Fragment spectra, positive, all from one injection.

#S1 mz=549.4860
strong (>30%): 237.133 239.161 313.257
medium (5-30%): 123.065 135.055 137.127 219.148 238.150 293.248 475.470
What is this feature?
Composition C35H65O4+; not identified further. A better scan would help confirm this. Elutes at 27.4 min.

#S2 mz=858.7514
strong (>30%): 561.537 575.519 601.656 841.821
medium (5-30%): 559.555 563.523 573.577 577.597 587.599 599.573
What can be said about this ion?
Tentative composition C54H100NO6+. Elutes at 27.4 min.

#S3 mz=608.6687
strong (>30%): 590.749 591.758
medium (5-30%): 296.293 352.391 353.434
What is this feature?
Tentative composition C41H86NO+. Elutes at 27.5 min.

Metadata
Source given for the study: soil microbial community
Instrument: LTQ Orbitrap Velos Pro
Study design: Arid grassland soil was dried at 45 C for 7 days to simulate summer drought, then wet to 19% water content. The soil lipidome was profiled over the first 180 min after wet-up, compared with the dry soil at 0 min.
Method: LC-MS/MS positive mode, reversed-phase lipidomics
Material: arid grassland soil
Time: 0 min after wet-up
Treatment: dry soil, no rewetting
Data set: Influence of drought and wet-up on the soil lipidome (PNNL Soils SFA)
